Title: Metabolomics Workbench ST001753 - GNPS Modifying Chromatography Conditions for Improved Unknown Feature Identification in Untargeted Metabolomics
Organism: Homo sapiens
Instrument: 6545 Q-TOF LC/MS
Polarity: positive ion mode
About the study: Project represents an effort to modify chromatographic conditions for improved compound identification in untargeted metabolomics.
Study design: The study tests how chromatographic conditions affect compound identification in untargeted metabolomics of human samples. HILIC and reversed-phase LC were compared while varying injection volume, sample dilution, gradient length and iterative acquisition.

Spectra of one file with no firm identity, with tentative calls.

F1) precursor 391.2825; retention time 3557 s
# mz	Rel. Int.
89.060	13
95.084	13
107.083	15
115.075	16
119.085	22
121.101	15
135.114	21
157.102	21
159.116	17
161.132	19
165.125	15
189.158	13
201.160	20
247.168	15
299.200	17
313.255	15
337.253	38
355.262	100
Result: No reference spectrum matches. Formula: undetermined. Neutral losses: 2 H2O to 355.262. Small ions: 161.132 C12H17+, 121.101 C9H13+, 115.075 C6H11O2+, 89.060 C4H9O2+.

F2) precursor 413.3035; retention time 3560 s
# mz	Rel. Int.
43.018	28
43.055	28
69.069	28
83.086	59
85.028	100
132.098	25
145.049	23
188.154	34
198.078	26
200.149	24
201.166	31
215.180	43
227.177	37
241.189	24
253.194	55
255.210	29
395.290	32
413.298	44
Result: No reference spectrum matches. Formula: undetermined. Small ions: 145.049 C6H9O4+, 85.028 C4H5O2+, 69.069 C5H9+, 43.055 C3H7+.

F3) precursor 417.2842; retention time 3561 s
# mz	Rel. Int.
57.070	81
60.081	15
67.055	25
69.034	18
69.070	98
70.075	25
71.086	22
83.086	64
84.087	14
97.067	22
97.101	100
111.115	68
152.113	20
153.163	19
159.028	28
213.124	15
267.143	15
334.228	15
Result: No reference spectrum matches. Formula: undetermined. Small ions: 159.028 C6H7O5+, 97.101 C7H13+, 69.034 C4H5O+, 60.081 C3H10N+, 57.070 C4H9+.

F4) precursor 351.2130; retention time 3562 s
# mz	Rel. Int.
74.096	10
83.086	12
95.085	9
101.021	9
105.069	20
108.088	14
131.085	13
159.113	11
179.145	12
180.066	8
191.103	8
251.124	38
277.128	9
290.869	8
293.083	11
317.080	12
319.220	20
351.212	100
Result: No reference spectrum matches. Formula: undetermined. Small ions: 105.069 C8H9+, 83.086 C6H11+, 74.096 C4H12N+.

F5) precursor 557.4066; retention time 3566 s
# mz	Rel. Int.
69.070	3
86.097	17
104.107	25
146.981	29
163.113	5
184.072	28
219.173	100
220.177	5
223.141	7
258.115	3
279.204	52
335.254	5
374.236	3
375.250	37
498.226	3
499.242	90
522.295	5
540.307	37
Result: The ion at 279.204 would be the monomer if this is a proton-bound dimer. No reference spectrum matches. Formula: undetermined. Small ions: 104.107 C5H14NO+, 86.097 C5H12N+. Commonly read as 104.107 (choline), though other structures fit.

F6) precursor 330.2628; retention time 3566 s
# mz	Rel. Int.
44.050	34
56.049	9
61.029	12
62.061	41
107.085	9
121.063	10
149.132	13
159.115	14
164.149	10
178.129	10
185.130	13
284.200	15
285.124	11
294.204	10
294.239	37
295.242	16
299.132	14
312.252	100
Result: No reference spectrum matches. Formula: undetermined. Neutral losses: H2O to 312.252. Small ions: 107.085 C8H11+, 56.049 C3H6N+.

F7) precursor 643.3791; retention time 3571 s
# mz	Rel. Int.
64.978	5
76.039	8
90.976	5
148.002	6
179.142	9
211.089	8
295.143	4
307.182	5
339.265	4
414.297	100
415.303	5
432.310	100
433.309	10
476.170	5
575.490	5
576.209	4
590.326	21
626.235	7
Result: C32H55N2O11+; most likely C32H51NO11 as [M+NH4]+. No structure assigned. Confidence 0.87.
Assigned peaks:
433.309 C30H41O2+
432.310 C26H42NO4+
295.143 C18H19N2O2+
179.142 C12H19O+
76.039 C2H6NO2+
Ranked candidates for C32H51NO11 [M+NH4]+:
Glycochenodeoxycholic acid 3-glucuronide, CC(CCC(=O)NCC(=O)O)C1CCC2C3C(O)CC4CC(OC5OC(C(=O)O)C(O)C(O)C5O)CCC4(C)C3CCC12C, p=0.50
CC(CCC(=O)NCC(=O)O)C1CCC2C3CCC4CC(OC5OC(C(=O)O)C(O)C(O)C5O)CCC4(C)C3CC(O)C12C (in silico), p=0.03
none of these, p=0.47

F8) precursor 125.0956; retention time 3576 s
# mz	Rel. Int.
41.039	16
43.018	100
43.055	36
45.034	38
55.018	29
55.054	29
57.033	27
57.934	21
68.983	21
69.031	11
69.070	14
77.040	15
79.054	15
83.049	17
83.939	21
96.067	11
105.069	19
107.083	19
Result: C8H13O+; most likely C8H12O as [M+H]+. No structure assigned. Likely class: Organooxygen compounds. Confidence 0.77.
Assigned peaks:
83.049 C5H7O+ (loss of C3H6)
79.054 C6H7+ (loss of C2H6O)
69.070 C5H9+ (loss of C3H4O)
57.033 C3H5O+ (loss of C5H8)
55.054 C4H7+ (loss of C4H6O)
55.018 C3H3O+ (loss of C5H10)
45.034 C2H5O+ (loss of C6H8)
43.055 C3H7+ (loss of C5H6O)
43.018 C2H3O+ (loss of C6H10)
41.039 C3H5+ (loss of C5H8O)
Ranked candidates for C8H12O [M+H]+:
6-Methyl-3,5-heptadien-2-one, CC(=O)C=CC=C(C)C, p=0.24
3-methylhepta-3,5-dien-2-one, CC=CC=C(C)C(C)=O, p=0.12
1-(4-methylcyclopenten-1-yl)ethanone, CC(=O)C1=CCC(C)C1, p=0.09
4-methylhepta-3,5-dien-2-one, CC=CC(C)=CC(C)=O, p=0.09
5-methylhepta-3,5-dien-2-one, CC=C(C)C=CC(C)=O, p=0.05
none of these, p=0.41
